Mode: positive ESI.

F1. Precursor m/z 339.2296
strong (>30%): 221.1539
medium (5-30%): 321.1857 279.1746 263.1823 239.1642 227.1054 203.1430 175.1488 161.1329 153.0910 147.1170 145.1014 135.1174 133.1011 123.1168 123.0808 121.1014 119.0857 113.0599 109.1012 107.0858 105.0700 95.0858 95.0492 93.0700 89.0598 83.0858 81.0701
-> Low-mass fragments fit 161.1329 C12H17+, 147.1170 C11H15+, 145.1014 C11H13+, 135.1174 C10H15+, 133.1011 C10H13+, 123.1168 C9H15+, 123.0808 C8H11O+, 121.1014 C9H13+, 119.0857 C9H11+, 113.0599 C6H9O2+, 109.1012 C8H13+, 107.0858 C8H11+, 105.0700 C8H9+, 95.0858 C7H11+, 95.0492 C6H7O+, 93.0700 C7H9+, 89.0598 C4H9O2+, 83.0858 C6H11+, 81.0701 C6H9+. Formula candidates: C16H36O5P+, score 0.13. It comes off at 633 s.

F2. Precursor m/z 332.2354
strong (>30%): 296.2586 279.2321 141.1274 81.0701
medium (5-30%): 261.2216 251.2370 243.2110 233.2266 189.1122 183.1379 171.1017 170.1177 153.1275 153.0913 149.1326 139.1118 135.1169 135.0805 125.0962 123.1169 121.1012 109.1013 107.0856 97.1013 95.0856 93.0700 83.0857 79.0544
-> Neutral losses: HCl to 296.2586. Low-mass fragments fit 170.1177 C9H16NO2+, 153.1275 C10H17O+, 149.1326 C11H17+, 141.1274 C9H17O+, 139.1118 C9H15O+, 135.1169 C10H15+, 125.0962 C8H13O+, 123.1169 C9H15+, 121.1012 C9H13+, 109.1013 C8H13+, 107.0856 C8H11+, 97.1013 C7H13+, 95.0856 C7H11+, 93.0700 C7H9+, 83.0857 C6H11+, 81.0701 C6H9+, 79.0544 C6H7+. It comes off at 633 s.

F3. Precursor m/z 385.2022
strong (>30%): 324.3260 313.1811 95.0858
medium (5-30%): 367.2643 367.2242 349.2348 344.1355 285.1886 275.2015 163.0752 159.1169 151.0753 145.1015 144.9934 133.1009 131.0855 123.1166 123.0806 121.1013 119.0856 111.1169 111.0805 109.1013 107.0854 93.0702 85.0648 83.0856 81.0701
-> Best ion formula, uncertain: C18H34NaO5S+. This scan alone may not settle the call. It comes off at 634 s.
Peak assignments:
m/z 313.1811 C15H30NaO3S+ (loss of C3H4O2)
m/z 285.1886 C16H29O2S+
m/z 275.2015 C18H27O2+
m/z 163.0752 C10H11O2+
m/z 159.1169 C12H15+
m/z 151.0753 C9H11O2+
m/z 145.1015 C11H13+
m/z 144.9934 C3H6NaO3S+
m/z 133.1009 C10H13+
m/z 131.0855 C10H11+
m/z 123.1166 C9H15+
m/z 123.0806 C8H11O+
m/z 121.1013 C9H13+
m/z 119.0856 C9H11+
m/z 111.1169 C8H15+
m/z 111.0805 C7H11O+
m/z 109.1013 C8H13+
m/z 107.0854 C8H11+
m/z 95.0858 C7H11+
m/z 93.0702 C7H9+
m/z 85.0648 C5H9O+
m/z 83.0856 C6H11+
m/z 81.0701 C6H9+

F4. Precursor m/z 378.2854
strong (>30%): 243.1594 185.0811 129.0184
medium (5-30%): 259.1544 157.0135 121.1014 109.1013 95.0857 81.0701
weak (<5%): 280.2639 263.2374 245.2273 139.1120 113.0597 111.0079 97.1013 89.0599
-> Likely formula C19H36O6 ([M+NH4]+, ion C19H40NO6+). This scan alone may not settle the call. It comes off at 635 s.
Peak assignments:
m/z 280.2639 C18H34NO+ (loss of CH6O5)
m/z 263.2374 C18H31O+
m/z 245.2273 C18H29+
m/z 185.0811 C9H13O4+
m/z 139.1120 C9H15O+
m/z 129.0184 C5H5O4+
m/z 121.1014 C9H13+
m/z 113.0597 C6H9O2+
m/z 111.0079 C5H3O3+
m/z 109.1013 C8H13+
m/z 97.1013 C7H13+
m/z 95.0857 C7H11+
m/z 89.0599 C4H9O2+
m/z 81.0701 C6H9+

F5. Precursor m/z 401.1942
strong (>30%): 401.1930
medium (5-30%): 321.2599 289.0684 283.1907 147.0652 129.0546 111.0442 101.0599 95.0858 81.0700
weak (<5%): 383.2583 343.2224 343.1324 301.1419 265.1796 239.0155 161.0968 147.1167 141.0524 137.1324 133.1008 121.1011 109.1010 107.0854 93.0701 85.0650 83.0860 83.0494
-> Likely formula C21H30O6 ([M+Na]+, ion C21H30NaO6+). It comes off at 636 s.
Peak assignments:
m/z 401.1930 C21H30NaO6+ precursor
m/z 301.1419 C16H22NaO4+
m/z 289.0684 C13H14NaO6+
m/z 283.1907 C16H27O4+
m/z 265.1796 C16H25O3+
m/z 161.0968 C11H13O+
m/z 147.1167 C11H15+
m/z 147.0652 C6H11O4+
m/z 141.0524 C5H10NaO3+
m/z 137.1324 C10H17+
m/z 133.1008 C10H13+
m/z 129.0546 C6H9O3+
m/z 121.1011 C9H13+
m/z 111.0442 C6H7O2+
m/z 109.1010 C8H13+
m/z 107.0854 C8H11+
m/z 101.0599 C5H9O2+
m/z 95.0858 C7H11+
m/z 93.0701 C7H9+
m/z 85.0650 C5H9O+
m/z 83.0860 C6H11+
m/z 83.0494 C5H7O+
m/z 81.0700 C6H9+

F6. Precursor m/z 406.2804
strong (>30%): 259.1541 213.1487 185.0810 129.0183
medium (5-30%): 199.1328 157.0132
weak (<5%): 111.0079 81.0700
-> [M+NH4]+ of C20H36O7; a weak lead is CCCCCCOC(=O)C(O)(CC(=O)OCCCC)CC(=O)OCCCC or something close to it. Likely class: Carboxylic acids and derivatives. It comes off at 636 s.
Peak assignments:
m/z 259.1541 C13H23O5+
m/z 213.1487 C12H21O3+
m/z 199.1328 C11H19O3+
m/z 185.0810 C9H13O4+
m/z 157.0132 C6H5O5+
m/z 129.0183 C5H5O4+
m/z 111.0079 C5H3O3+
m/z 81.0700 C6H9+
Structure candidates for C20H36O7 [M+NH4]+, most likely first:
CCCCCCOC(=O)C(O)(CC(=O)OCCCC)CC(=O)OCCCC 0.18
CCCCCCOC(=O)CC(O)(CC(=O)OCCCC)C(=O)OCCCC (in silico) 0.04
none of these 0.78

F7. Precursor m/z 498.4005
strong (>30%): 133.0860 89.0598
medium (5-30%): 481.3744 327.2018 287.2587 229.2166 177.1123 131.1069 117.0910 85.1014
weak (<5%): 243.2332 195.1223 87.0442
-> [M+NH4]+ of C25H52O8; a weak lead is CCCCCCCCCCCOCCOCCOCCOCCOCCOCCOCCO or something close to it. Likely class: Organooxygen compounds. It comes off at 637 s.
Peak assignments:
m/z 481.3744 C25H53O8+ (loss of NH3)
m/z 327.2018 C14H31O8+
m/z 229.2166 C14H29O2+
m/z 195.1223 C8H19O5+
m/z 177.1123 C8H17O4+
m/z 133.0860 C6H13O3+
m/z 131.1069 C7H15O2+
m/z 117.0910 C6H13O2+
m/z 89.0598 C4H9O2+
m/z 87.0442 C4H7O2+
m/z 85.1014 C6H13+
Structure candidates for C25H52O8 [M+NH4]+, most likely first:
CCCCCCCCCCCOCCOCCOCCOCCOCCOCCOCCO 0.54
none of these 0.46

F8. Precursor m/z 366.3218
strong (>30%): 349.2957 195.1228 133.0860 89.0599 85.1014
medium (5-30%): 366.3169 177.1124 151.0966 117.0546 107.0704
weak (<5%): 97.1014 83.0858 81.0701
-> [M+NH4]+ of C19H40O5; a weak lead is 2-[2-[2-(2-undecoxyethoxy)ethoxy]ethoxy]ethanol, CCCCCCCCCCCOCCOCCOCCOCCO or something close to it. Likely class: Organooxygen compounds. It comes off at 637 s.
Peak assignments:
m/z 349.2957 C19H41O5+ (loss of NH3)
m/z 195.1228 C8H19O5+
m/z 151.0966 C6H15O4+
m/z 117.0546 C5H9O3+
m/z 107.0704 C4H11O3+
m/z 97.1014 C7H13+
m/z 85.1014 C6H13+
m/z 83.0858 C6H11+
m/z 81.0701 C6H9+
Structure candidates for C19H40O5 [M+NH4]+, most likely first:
2-[2-[2-(2-undecoxyethoxy)ethoxy]ethoxy]ethanol, CCCCCCCCCCCOCCOCCOCCOCCO 0.27
none of these 0.73

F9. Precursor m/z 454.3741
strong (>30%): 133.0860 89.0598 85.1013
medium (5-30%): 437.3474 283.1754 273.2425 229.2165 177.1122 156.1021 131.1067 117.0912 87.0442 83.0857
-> [M+NH4]+ of C23H48O7; a weak lead is CCCCCCCCCCCOCCOCCOCCOCCOCCOCCO or something close to it. Likely class: Organooxygen compounds. It comes off at 637 s.
Peak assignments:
m/z 437.3474 C23H49O7+ (loss of NH3)
m/z 283.1754 C12H27O7+
m/z 229.2165 C14H29O2+
m/z 177.1122 C8H17O4+
m/z 156.1021 C8H14NO2+
m/z 133.0860 C6H13O3+
m/z 131.1067 C7H15O2+
m/z 117.0912 C6H13O2+
m/z 89.0598 C4H9O2+
m/z 87.0442 C4H7O2+
m/z 85.1013 C6H13+
m/z 83.0857 C6H11+

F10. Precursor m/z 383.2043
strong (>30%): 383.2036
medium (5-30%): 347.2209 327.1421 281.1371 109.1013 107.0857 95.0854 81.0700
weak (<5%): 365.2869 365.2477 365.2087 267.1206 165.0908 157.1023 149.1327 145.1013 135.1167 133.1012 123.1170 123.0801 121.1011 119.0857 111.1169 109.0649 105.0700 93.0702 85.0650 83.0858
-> Likely Tributyl citrate, CCCCOC(=O)CC(O)(CC(=O)OCCCC)C(=O)OCCCC (C18H32O7, [M+Na]+). This ion alone may not settle the call. It comes off at 638 s.
Peak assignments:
m/z 383.2036 C18H32NaO7+ precursor
m/z 327.1421 C14H24NaO7+ (loss of C4H8)
m/z 281.1371 C13H22NaO5+
m/z 267.1206 C12H20NaO5+
m/z 165.0908 C10H13O2+
m/z 157.1023 C12H13+
m/z 149.1327 C11H17+
m/z 145.1013 C11H13+
m/z 135.1167 C10H15+
m/z 133.1012 C10H13+
m/z 123.1170 C9H15+
m/z 123.0801 C8H11O+
m/z 121.1011 C9H13+
m/z 119.0857 C9H11+
m/z 111.1169 C8H15+
m/z 109.1013 C8H13+
m/z 109.0649 C7H9O+
m/z 107.0857 C8H11+
m/z 105.0700 C8H9+
m/z 95.0854 C7H11+
m/z 93.0702 C7H9+
m/z 85.0650 C5H9O+
m/z 83.0858 C6H11+
m/z 81.0700 C6H9+

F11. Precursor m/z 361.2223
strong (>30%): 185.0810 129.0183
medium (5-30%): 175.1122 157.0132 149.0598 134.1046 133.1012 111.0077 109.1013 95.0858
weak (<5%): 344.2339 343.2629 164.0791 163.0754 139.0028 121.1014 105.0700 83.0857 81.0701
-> Likely Tributyl citrate, CCCCOC(=O)CC(O)(CC(=O)OCCCC)C(=O)OCCCC (C18H32O7, [M+H]+). It comes off at 638 s.
Peak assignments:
m/z 185.0810 C9H13O4+
m/z 175.1122 C12H15O+
m/z 163.0754 C10H11O2+
m/z 157.0132 C6H5O5+
m/z 149.0598 C9H9O2+
m/z 133.1012 C10H13+
m/z 129.0183 C5H5O4+
m/z 121.1014 C9H13+
m/z 111.0077 C5H3O3+
m/z 109.1013 C8H13+
m/z 105.0700 C8H9+
m/z 95.0858 C7H11+
m/z 83.0857 C6H11+
m/z 81.0701 C6H9+
Structure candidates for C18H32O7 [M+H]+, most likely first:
Tributyl citrate, CCCCOC(=O)CC(O)(CC(=O)OCCCC)C(=O)OCCCC 0.73
tris(2-methylpropyl) 2-hydroxypropane-1,2,3-tricarboxylate, CC(C)COC(=O)CC(O)(CC(=O)OCC(C)C)C(=O)OCC(C)C 0.09
none of these 0.18

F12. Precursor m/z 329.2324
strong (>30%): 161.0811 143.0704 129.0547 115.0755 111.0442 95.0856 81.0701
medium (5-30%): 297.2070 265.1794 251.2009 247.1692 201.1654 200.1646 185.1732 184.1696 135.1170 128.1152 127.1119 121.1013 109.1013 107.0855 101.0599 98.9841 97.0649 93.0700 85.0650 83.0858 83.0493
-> Likely formula C18H32O5 ([M+H]+, ion C18H33O5+). It comes off at 639 s.
Peak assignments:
m/z 297.2070 C17H29O4+ (loss of CH4O)
m/z 265.1794 C16H25O3+ (loss of C2H8O2)
m/z 251.2009 C16H27O2+ (loss of C2H6O3)
m/z 247.1692 C16H23O2+ (loss of C2H10O3)
m/z 161.0811 C7H13O4+
m/z 143.0704 C7H11O3+
m/z 135.1170 C10H15+
m/z 129.0547 C6H9O3+
m/z 127.1119 C8H15O+
m/z 121.1013 C9H13+
m/z 115.0755 C6H11O2+
m/z 111.0442 C6H7O2+
m/z 109.1013 C8H13+
m/z 107.0855 C8H11+
m/z 101.0599 C5H9O2+
m/z 97.0649 C6H9O+
m/z 95.0856 C7H11+
m/z 93.0700 C7H9+
m/z 85.0650 C5H9O+
m/z 83.0858 C6H11+
m/z 83.0493 C5H7O+
m/z 81.0701 C6H9+

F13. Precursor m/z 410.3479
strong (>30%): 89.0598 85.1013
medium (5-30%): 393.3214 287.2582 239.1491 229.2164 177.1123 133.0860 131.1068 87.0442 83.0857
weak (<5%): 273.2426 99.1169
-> [M+NH4]+ of C21H44O6; a weak lead is 2-[2-[2-[2-(2-undecoxyethoxy)ethoxy]ethoxy]ethoxy]ethanol, CCCCCCCCCCCOCCOCCOCCOCCOCCO or something close to it. Likely class: Organooxygen compounds. It comes off at 639 s.
Peak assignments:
m/z 393.3214 C21H45O6+ (loss of NH3)
m/z 239.1491 C10H23O6+
m/z 131.1068 C7H15O2+
m/z 99.1169 C7H15+
m/z 87.0442 C4H7O2+
m/z 85.1013 C6H13+
m/z 83.0857 C6H11+

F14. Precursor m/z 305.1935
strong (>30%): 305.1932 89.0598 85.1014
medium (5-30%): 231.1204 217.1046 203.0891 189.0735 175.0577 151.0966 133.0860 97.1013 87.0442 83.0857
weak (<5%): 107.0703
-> Low-mass fragments fit 151.0966 C6H15O4+, 97.1013 C7H13+, 89.0598 C4H9O2+, 87.0442 C4H7O2+, 85.1014 C6H13+, 83.0857 C6H11+. It comes off at 640 s.

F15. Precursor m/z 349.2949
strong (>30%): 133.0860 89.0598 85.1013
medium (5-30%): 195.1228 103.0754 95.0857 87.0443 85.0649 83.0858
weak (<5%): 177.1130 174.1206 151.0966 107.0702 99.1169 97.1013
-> Likely formula C19H40O5 ([M+H]+, ion C19H41O5+). Likely class: Organooxygen compounds. It comes off at 640 s.
Peak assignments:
m/z 195.1228 C8H19O5+
m/z 151.0966 C6H15O4+
m/z 107.0702 C4H11O3+
m/z 103.0754 C5H11O2+
m/z 99.1169 C7H15+
m/z 97.1013 C7H13+
m/z 95.0857 C7H11+
m/z 87.0443 C4H7O2+
m/z 85.1013 C6H13+
m/z 85.0649 C5H9O+
m/z 83.0858 C6H11+
Structure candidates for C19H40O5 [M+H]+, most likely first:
CCCCCCCCCCOCCOCCOCCOCC(C)O (in silico) 0.08
CCCCCCCCCCOCC(C)OCCOCCOCCO (in silico) 0.03
CCCCCCCCCCOCCOCCOCCOCCCO (in silico) 0.03
none of these 0.86

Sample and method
Source given for the study: environmental samples
Acquired on: Q Exactive
Study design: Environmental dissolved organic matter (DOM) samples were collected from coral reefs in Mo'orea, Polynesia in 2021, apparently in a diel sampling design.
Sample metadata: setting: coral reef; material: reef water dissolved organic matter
Data set: Moorea2021 Diel PearlJam Recharge
Keywords: Coral reefs, DOM
